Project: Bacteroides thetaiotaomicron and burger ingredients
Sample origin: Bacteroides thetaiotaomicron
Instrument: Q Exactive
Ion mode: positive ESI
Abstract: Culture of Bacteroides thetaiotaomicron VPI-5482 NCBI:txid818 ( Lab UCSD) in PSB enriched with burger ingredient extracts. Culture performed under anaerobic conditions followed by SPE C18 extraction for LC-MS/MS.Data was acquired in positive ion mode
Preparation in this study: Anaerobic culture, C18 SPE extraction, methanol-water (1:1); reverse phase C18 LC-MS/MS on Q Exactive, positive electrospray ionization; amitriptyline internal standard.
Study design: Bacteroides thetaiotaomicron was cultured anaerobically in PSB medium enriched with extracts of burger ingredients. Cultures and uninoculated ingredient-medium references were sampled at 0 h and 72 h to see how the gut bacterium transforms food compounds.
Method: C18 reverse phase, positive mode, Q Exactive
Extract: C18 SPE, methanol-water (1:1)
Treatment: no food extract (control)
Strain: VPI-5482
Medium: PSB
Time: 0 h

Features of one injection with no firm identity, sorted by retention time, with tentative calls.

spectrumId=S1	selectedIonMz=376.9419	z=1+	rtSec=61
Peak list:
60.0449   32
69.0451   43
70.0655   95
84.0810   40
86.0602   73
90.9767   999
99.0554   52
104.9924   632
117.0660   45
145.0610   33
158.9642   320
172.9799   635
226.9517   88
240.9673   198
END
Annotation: Probably not a sample metabolite as such: salt cluster ion, C6H3O6F6Na4+.

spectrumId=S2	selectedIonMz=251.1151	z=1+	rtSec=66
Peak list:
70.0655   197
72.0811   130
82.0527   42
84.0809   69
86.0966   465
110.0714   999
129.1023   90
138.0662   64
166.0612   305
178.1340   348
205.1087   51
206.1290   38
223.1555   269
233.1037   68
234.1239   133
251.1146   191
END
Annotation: Main product ions: 110.0714 C5H8N3+, 86.0966 C5H12N+. Likely formula C11H14N4O3 ([M+H]+, ion C11H15N4O3+). Likely class: Carboxylic acids and derivatives.

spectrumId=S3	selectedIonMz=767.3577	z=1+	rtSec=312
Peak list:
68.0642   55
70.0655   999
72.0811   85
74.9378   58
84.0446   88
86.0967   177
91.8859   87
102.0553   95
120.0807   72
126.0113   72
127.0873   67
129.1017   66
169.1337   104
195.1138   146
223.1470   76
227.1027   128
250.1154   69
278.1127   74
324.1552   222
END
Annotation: Fragments: 324.1552 C15H22N3O5+, 195.1138 C10H15N2O2+, 86.0967 C5H12N+, 70.0655 C4H8N+. Best ion formula, uncertain: C33H51N8O13+.

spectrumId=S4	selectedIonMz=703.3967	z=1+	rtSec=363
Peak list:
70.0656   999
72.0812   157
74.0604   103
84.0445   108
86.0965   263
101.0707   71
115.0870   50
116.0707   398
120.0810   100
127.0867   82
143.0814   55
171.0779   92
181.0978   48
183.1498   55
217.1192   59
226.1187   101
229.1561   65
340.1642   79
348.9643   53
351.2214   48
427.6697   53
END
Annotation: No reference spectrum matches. No formula scored well. Small ions: 116.0707 C5H10NO2+, 86.0965 C5H12N+, 84.0445 C4H6NO+, 72.0812 C4H10N+, 70.0656 C4H8N+.

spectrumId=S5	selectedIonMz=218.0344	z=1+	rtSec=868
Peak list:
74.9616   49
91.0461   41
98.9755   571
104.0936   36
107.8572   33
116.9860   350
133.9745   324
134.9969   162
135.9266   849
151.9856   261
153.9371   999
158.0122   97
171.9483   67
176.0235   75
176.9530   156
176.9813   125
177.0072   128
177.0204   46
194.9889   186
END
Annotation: Likely inorganic or metal-containing ion.
